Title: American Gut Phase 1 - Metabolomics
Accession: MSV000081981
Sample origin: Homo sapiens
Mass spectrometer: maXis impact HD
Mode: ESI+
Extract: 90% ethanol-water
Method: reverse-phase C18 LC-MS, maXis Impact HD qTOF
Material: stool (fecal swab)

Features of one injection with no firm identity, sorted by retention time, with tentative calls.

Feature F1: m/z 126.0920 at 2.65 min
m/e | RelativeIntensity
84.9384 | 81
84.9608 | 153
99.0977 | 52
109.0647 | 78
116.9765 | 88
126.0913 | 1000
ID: Ion formula probably C7H12NO+. A better scan would help confirm this.

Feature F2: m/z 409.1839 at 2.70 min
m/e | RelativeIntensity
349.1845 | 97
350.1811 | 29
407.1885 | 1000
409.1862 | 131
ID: Ion formula C16H34KO9+; adduct and structure open. This ion alone may not settle the call. Some main peaks are unassigned, so the spectrum may be mixed.

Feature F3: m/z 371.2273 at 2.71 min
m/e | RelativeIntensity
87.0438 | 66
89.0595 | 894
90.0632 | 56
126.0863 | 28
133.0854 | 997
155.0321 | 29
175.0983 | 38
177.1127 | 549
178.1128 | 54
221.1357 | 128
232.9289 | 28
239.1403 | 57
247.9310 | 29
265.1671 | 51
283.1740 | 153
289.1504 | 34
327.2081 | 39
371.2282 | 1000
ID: [M+H]+ of C16H34O9, probably Octaethylene glycol, OCCOCCOCCOCCOCCOCCOCCOCCO. Likely class: Organooxygen compounds.
Possible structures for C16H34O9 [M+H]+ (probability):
- Octaethylene glycol, OCCOCCOCCOCCOCCOCCOCCOCCO (0.88)
- something else (0.12)

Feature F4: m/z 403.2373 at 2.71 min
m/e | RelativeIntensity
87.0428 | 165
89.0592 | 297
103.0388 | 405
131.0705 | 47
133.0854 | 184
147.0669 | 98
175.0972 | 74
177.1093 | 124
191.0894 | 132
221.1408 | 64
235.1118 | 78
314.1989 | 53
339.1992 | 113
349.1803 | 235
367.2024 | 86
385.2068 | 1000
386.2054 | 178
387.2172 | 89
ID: Likely magnesium adduct ion: MgC14H36N4O6Na+.

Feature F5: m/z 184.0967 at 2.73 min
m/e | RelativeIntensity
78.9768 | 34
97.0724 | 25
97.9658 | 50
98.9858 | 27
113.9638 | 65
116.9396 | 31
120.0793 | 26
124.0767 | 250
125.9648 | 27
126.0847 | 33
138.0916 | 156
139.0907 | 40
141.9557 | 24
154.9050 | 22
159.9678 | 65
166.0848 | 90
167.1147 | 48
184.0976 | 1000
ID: C9H14NO3+; most likely C9H13NO3 as [M+H]+. No structure assigned.

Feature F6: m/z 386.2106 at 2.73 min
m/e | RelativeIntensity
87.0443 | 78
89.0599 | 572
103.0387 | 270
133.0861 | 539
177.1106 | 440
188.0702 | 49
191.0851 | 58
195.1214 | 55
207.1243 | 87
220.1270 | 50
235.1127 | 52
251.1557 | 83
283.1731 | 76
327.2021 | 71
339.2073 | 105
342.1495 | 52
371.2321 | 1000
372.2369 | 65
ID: Likely magnesium adduct ion: MgC13H34N2O9+. A better scan would help confirm this.

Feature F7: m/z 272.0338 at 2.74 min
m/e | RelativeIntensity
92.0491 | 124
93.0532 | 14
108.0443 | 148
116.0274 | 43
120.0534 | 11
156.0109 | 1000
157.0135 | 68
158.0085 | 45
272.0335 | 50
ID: Tentatively sulfamethizole, Cc1nnc(NS(=O)(=O)c2ccc(N)cc2)s1 (C9H10N4O2S2, [M+H]+). What was isolated is the M+1 isotope of that ion.

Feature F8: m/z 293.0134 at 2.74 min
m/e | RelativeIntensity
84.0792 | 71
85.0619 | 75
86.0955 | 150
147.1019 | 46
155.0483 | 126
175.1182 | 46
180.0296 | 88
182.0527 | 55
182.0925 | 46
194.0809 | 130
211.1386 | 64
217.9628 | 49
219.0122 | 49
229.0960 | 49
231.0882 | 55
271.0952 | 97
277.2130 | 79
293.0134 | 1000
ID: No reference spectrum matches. Formula: undetermined. Mass differences fit C2H2O3 to 219.0122. By mass alone: 86.0955 C5H12N+. Possible markers: 86.0955 (leucine or isoleucine immonium).

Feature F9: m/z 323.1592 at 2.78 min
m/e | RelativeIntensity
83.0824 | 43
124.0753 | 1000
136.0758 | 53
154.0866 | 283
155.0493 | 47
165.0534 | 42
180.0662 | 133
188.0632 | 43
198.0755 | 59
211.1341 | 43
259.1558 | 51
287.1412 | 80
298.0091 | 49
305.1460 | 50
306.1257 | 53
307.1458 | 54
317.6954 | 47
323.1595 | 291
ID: Ion formula probably C16H23N2O5+. A better scan would help confirm this.

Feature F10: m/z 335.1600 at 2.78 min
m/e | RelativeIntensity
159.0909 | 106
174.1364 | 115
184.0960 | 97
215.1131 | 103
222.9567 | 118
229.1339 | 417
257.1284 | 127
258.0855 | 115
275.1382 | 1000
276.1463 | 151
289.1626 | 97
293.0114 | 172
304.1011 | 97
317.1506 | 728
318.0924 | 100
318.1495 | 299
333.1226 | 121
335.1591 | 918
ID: Ion formula probably C17H23N2O5+.

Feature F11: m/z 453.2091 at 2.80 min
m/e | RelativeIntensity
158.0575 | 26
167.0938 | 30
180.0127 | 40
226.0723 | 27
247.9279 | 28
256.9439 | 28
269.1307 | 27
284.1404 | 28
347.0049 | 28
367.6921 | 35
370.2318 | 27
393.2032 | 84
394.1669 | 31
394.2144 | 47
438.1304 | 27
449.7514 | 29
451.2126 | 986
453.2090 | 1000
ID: Ion formula probably C24H31F2O6+. A better scan would help confirm this.

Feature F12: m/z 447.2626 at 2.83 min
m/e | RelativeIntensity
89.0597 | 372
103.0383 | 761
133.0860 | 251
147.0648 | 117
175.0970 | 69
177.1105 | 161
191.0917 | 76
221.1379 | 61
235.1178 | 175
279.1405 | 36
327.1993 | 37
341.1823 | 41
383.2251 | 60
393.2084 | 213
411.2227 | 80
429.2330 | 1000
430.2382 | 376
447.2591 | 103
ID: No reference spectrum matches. Formula: undetermined. By mass alone: 133.0860 C6H13O3+, 103.0383 C4H7O3+, 89.0597 C4H9O2+. Possible markers: 133.0860 (polyethylene glycol unit), 89.0597 (polyethylene glycol unit).

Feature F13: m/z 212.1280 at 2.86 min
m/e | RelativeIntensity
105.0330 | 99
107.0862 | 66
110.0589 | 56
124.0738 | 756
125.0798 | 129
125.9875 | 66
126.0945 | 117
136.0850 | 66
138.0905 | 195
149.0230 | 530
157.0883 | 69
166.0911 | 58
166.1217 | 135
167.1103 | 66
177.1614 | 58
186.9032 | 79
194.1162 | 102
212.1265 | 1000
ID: Ion formula probably C11H18NO3+.

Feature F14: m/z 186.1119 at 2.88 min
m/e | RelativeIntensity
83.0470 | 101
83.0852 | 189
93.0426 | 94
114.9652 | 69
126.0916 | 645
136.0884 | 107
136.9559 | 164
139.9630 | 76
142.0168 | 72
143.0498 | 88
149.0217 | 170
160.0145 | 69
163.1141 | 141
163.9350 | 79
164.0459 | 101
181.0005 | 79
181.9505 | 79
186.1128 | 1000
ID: C9H16NO3+; most likely C9H15NO3 as [M+H]+. No structure assigned.

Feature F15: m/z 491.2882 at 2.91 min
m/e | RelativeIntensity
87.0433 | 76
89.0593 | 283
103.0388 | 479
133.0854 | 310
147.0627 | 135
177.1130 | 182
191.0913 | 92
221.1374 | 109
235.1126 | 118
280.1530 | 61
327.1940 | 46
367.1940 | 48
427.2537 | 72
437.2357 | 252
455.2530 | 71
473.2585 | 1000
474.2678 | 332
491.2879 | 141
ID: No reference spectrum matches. Formula: undetermined. By mass alone: 103.0388 C4H7O3+, 89.0593 C4H9O2+, 87.0433 C4H7O2+. Possible markers: 89.0593 (polyethylene glycol unit).

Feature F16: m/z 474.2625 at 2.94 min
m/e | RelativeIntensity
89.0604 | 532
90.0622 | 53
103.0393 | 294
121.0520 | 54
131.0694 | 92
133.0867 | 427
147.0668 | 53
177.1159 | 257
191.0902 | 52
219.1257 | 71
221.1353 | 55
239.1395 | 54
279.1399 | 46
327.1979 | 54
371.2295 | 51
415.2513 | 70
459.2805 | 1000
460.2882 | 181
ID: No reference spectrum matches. Formula: undetermined. By mass alone: 103.0393 C4H7O3+, 89.0604 C4H9O2+. Possible markers: 89.0604 (polyethylene glycol unit).

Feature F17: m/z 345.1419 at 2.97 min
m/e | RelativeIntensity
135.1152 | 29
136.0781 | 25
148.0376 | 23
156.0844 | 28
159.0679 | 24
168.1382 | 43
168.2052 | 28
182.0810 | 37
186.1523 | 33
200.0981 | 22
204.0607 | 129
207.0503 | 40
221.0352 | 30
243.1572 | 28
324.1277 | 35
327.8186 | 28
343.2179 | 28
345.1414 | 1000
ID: Ion formula probably C16H22N2NaO5+. This ion alone may not settle the call.

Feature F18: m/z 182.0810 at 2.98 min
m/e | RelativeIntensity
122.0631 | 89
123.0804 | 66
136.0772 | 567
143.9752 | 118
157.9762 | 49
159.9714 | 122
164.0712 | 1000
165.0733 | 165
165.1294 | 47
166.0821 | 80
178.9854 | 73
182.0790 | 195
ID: C9H12NO3+; most likely C9H11NO3 as [M+H]+. No structure assigned. A better scan would help confirm this.

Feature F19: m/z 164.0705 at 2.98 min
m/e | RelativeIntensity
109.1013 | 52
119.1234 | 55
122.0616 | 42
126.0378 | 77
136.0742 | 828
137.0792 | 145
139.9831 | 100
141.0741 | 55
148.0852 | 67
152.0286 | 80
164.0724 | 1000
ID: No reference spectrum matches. Formula: undetermined. Mass differences fit CO to 136.0742.

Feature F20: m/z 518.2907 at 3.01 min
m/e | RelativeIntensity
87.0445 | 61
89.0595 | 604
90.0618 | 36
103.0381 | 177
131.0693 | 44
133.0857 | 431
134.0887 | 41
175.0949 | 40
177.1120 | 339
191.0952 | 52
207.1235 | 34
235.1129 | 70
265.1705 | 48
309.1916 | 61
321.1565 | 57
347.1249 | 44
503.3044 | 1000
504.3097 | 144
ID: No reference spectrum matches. Formula: undetermined. By mass alone: 103.0381 C4H7O3+, 89.0595 C4H9O2+, 87.0445 C4H7O2+. Possible markers: 89.0595 (polyethylene glycol unit).

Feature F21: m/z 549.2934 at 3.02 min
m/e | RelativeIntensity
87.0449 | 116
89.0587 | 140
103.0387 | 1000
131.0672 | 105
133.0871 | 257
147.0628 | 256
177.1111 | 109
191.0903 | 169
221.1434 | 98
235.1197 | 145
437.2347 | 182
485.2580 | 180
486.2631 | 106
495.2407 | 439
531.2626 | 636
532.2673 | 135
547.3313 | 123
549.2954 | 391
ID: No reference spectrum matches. Formula: undetermined. By mass alone: 103.0387 C4H7O3+, 89.0587 C4H9O2+.

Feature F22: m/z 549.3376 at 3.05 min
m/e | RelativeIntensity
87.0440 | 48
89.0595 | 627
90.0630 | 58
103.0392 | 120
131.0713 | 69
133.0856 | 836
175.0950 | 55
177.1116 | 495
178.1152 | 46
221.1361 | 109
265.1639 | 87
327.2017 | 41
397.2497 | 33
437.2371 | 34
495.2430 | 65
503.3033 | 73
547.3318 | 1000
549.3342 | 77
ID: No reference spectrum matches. Formula: undetermined. By mass alone: 103.0392 C4H7O3+, 89.0595 C4H9O2+. Possible markers: 89.0595 (polyethylene glycol unit).

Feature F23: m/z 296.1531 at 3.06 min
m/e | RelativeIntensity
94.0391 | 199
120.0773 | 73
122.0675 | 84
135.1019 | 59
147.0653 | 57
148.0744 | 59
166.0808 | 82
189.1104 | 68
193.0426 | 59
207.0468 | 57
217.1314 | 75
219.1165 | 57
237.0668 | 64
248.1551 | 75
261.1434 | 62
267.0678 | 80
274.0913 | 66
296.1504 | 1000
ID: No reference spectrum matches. Formula: undetermined. By mass alone: 135.1019 C6H15O3+, 94.0391 C4H4N3+.

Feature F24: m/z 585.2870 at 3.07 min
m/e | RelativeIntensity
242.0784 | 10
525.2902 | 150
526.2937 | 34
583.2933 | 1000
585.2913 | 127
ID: Ion formula probably C24H50KO13+. This ion alone may not settle the call. Some main peaks are unassigned, so the spectrum may be mixed.

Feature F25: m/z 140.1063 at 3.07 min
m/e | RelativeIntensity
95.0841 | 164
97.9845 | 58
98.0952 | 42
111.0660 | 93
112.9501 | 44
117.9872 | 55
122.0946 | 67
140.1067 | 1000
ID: Ion formula probably C8H14NO+. A better scan would help confirm this.
